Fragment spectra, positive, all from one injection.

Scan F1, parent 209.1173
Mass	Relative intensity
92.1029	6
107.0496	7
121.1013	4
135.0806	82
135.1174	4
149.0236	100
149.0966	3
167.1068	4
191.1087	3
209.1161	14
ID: Ion formula C12H17O3+; adduct and structure open. Possibly formed in the source. Some main peaks are unassigned, so the spectrum may be mixed. Observed at 219 s. Collision energy 30.

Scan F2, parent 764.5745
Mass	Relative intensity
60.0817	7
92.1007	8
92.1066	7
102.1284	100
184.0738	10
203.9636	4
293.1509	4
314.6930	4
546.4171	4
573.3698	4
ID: Small ions: 102.1284 C6H16N+, 60.0817 C3H10N+. Observed at 220 s. Collision energy 30.

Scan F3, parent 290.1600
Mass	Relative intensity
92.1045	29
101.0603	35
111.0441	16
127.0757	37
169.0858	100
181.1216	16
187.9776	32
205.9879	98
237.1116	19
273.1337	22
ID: Tentative composition C13H24NO6+. The call may need more than this one scan. Observed at 221 s. Collision energy 30.

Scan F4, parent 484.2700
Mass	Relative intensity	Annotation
63.0531	6
88.1126	23	C5H14N+
91.0548	20	C7H7+
102.1280	15	C6H16N+
135.0808	55	C9H11O+
209.1175	100	C12H17O3+
ID: Tentative composition C28H38NO6+. Another ion of the same compound would help confirm this. Estimated probability 0.71. Observed at 221 s. Collision energy 30.

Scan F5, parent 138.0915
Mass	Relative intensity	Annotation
95.0735	1
96.0813	1	C6H10N+
110.0971	1	C7H12N+
120.0810	1	C8H10N+
138.0915	100	precursor
ID: Ion C8H12NO+, likely [M+H]+ of C8H11NO; structure open. Estimated probability 0.79. Observed at 221 s. Collision energy 30.

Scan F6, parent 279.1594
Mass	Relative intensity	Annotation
57.0709	17	C4H9+
71.0863	4
92.1050	7
109.1021	5	C8H13+
149.0235	100	C8H5O3+
ID: Tentatively Dibutyl phthalate, CCCCOC(=O)c1ccccc1C(=O)OCCCC or a related isomer (C16H22O4, [M+H]+). Estimated probability 0.50. Observed at 222 s. Collision energy 30.
Chance of each structure for C16H22O4 [M+H]+: Dibutyl phthalate, CCCCOC(=O)c1ccccc1C(=O)OCCCC (0.50); Diisobutyl phthalate, CC(C)COC(=O)c1ccccc1C(=O)OCC(C)C (0.08); other (0.42)

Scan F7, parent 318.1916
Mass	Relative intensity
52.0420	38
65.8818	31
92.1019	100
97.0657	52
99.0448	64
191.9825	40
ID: Tentative composition C15H28NO6+. This scan alone may not settle the call. Some main peaks are unassigned, so the spectrum may be mixed. Observed at 222 s. Collision energy 30.

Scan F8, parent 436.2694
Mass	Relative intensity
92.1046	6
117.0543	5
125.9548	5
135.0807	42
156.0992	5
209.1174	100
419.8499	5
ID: Ion formula C24H38NO6+; adduct and structure open. Observed at 223 s. Collision energy 30.

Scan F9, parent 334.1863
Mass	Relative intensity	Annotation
62.9342	28
92.1054	100
97.0656	63	C6H9O+
99.0444	38	C5H7O2+
101.0601	58	C5H9O2+
113.0600	60	C6H9O2+
191.0733	35
ID: Tentative composition C15H28NO7+. Estimated probability 0.77. Observed at 223 s. Collision energy 30.

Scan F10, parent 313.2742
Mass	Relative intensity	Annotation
57.0708	64	C4H9+
71.0862	48	C5H11+
83.0862	36	C6H11+
91.0547	100	C7H7+
95.0861	67	C7H11+
109.1017	42	C8H13+
138.1544	36
149.0237	50
185.0965	52
313.2763	61	precursor
ID: Likely the lipid MG 16:0 (C19H38O4, [M+H-H2O]+). Estimated probability 0.72. The spectrum may be mixed. Observed at 223 s. Collision energy 30.

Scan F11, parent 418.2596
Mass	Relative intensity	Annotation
88.1129	46
92.1029	16
135.0805	60	C9H11O+
178.8544	11
191.1063	100
209.1179	64	C12H17O3+
380.2153	12
ID: Ion formula C24H36NO5+; adduct and structure open. Estimated probability 1.00. The spectrum may be mixed. Observed at 225 s. Collision energy 30.

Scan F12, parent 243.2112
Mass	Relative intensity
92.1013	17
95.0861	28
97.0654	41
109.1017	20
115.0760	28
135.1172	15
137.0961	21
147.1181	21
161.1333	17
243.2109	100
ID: Ion formula C18H27+; adduct and structure open. This scan alone may not settle the call. The spectrum may be mixed. Observed at 225 s. Collision energy 30.

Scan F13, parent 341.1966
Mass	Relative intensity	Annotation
57.0709	66	C4H9+
83.0858	56	C6H11+
85.0211	39
95.0862	100	C7H11+
97.1016	36	C7H13+
109.1017	78	C8H13+
123.0809	56	C8H11O+
123.1170	41	C9H15+
173.0958	52
282.9311	58
ID: Tentative composition C18H29O6+. The call may need more than this one scan. Estimated probability 0.52. The spectrum may be mixed. Observed at 225 s. Collision energy 30.

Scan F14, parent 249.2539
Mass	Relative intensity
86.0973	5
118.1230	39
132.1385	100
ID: Small ions: 132.1385 C7H18NO+, 118.1230 C6H16NO+. Observed at 225 s. Collision energy 30.

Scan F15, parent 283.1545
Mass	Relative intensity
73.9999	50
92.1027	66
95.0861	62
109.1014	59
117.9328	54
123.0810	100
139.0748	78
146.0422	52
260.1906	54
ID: Tentative composition C15H23O5+. This scan alone may not settle the call. The spectrum may be mixed. Observed at 226 s. Collision energy 30.

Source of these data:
Organism: Homo sapiens
Acquired on: Thermo Q Exactive Orbitrap
Sample: strain: A375; method: positive ion mode, C18 reversed phase; material: melanoma cells; extract: methanol; chromatography: Reversed phase; Phenomenex Kinetex C18 (30 x 2.1mm,1.7 um)
Data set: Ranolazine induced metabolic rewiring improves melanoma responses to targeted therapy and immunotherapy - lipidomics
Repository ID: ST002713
